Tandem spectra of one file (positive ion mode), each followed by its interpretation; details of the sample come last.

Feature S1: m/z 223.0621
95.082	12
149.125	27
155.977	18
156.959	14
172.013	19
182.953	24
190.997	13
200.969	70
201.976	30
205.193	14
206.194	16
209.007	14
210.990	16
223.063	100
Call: Likely inorganic or metal-containing ion. This scan alone may not settle the call. Confidence 0.75. Eluted at 488 s.

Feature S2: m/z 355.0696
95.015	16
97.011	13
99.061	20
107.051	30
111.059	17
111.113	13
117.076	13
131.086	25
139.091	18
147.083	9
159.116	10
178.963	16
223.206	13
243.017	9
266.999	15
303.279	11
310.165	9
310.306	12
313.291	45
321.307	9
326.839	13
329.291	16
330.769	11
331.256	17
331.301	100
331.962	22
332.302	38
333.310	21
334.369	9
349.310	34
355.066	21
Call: By mass alone: 131.086 C10H11+. No confident formula. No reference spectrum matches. Eluted at 490 s.

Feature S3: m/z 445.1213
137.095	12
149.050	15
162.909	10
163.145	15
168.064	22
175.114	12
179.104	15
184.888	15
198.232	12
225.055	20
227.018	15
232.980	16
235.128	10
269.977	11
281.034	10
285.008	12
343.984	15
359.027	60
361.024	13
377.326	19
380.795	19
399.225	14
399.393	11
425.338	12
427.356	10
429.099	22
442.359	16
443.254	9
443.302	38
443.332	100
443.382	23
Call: Best ion formula, uncertain: C20H26KN2O5S+. This scan alone may not settle the call. Eluted at 517 s.

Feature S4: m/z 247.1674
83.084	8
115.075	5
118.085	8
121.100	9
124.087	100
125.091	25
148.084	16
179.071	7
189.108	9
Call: Best ion formula, uncertain: C12H19N6+. This scan alone may not settle the call. Confidence 0.73. Eluted at 486 s.
Peak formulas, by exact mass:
124.087 = C6H10N3+ (C6H9N3 lost)

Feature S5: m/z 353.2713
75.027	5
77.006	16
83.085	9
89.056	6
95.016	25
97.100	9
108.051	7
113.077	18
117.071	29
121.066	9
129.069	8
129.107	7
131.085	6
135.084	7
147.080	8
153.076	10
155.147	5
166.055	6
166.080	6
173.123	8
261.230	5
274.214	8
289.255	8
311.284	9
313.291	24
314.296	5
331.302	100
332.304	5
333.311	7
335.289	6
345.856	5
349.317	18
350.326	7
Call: By mass alone: 131.085 C10H11+, 129.069 C10H9+, 97.100 C7H13+, 83.085 C6H11+. No confident formula. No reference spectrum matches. Eluted at 473 s.

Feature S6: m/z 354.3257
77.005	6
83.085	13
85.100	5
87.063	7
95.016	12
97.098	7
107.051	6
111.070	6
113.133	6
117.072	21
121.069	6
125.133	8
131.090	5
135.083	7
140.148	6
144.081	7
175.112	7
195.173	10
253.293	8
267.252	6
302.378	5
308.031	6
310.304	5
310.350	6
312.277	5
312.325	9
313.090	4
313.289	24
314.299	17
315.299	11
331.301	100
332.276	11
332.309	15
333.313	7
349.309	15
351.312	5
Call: By mass alone: 144.081 C10H10N+, 113.133 C8H17+, 83.085 C6H11+. No confident formula. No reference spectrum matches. Eluted at 485 s.

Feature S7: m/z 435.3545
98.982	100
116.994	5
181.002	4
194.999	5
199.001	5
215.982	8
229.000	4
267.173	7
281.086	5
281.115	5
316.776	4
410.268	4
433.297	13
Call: Best ion formula, uncertain: C24H48N2NaO3+. This scan alone may not settle the call. Much of the strong signal is not assigned to this ion. Eluted at 480 s.

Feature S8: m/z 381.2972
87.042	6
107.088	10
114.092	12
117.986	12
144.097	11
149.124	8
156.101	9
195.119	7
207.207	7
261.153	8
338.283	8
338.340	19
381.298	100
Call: Best ion formula, uncertain: C23H41O4+. This scan alone may not settle the call. Eluted at 467 s.

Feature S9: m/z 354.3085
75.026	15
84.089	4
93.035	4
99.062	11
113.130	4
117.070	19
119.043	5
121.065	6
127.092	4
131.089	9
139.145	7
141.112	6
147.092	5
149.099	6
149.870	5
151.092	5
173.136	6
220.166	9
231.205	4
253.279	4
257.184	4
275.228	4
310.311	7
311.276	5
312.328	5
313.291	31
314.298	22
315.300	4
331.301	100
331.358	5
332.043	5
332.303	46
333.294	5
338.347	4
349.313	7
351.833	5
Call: By mass alone: 121.065 C8H9O+, 117.070 C9H9+. No confident formula. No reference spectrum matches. Eluted at 484 s.

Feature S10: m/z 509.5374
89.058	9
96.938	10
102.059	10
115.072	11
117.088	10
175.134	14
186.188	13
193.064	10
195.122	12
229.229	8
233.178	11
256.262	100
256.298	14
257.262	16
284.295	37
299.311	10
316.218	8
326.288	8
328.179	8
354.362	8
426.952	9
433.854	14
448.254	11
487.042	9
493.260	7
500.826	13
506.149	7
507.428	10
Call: Ranked ion formulas (unconfirmed): C33H69N2O+ (34% of fragment height). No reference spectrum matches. Eluted at 525 s.

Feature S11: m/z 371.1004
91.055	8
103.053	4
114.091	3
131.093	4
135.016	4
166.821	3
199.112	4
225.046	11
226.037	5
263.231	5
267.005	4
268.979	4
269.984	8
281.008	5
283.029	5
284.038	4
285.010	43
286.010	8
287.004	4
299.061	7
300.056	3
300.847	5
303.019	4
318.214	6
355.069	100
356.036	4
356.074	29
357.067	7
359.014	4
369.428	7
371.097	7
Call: Likely siloxane background ion. Confidence 0.95. Eluted at 489 s.

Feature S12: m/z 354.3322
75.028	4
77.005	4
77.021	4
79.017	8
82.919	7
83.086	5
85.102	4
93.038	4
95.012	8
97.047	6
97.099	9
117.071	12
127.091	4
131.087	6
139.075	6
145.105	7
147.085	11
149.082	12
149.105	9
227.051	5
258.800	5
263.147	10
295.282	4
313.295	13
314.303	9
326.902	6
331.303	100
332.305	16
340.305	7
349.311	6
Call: By mass alone: 95.012 C5H3O2+, 83.086 C6H11+, 79.017 C5H3O+. No confident formula. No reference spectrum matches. Eluted at 475 s.

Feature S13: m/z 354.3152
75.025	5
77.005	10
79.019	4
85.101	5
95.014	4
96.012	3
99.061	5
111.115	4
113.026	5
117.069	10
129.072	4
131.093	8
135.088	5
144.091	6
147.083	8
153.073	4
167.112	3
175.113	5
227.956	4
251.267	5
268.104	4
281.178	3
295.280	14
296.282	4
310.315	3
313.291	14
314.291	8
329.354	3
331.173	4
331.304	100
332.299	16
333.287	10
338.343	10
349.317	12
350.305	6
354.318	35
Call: By mass alone: 117.069 C9H9+, 85.101 C6H13+. No confident formula. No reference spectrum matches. Eluted at 478 s.

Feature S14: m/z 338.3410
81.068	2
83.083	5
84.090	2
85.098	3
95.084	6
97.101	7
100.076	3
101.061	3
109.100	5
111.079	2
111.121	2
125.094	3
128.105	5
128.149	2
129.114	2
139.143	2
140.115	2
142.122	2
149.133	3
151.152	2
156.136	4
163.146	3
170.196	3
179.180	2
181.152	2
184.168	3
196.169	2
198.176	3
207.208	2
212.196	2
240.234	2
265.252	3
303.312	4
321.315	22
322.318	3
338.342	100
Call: Probably FA 22:1 amide, C22H43NO, as [M+H]+. Eluted at 503 s.

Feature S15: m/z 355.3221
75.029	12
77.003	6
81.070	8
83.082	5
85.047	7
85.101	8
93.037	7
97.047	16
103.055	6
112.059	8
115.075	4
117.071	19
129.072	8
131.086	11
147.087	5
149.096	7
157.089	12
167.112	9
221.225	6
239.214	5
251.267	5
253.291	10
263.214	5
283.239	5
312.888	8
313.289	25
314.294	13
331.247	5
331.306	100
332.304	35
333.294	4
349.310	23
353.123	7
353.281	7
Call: By mass alone: 149.096 C10H13O+, 131.086 C10H11+, 85.101 C6H13+, 81.070 C6H9+. No confident formula. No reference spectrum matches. Eluted at 471 s.

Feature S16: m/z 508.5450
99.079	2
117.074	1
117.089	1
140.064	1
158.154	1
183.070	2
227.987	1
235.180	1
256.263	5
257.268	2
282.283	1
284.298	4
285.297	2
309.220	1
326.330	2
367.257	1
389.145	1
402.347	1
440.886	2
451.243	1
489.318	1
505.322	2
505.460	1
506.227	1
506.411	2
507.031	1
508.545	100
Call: Best ion formula, uncertain: C34H70NO+. Eluted at 513 s.

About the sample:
Instrument: maXis
Study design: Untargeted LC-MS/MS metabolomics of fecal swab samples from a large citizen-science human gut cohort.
Sample: run type: blank
Project: AmericanGut3K dataset
Accession: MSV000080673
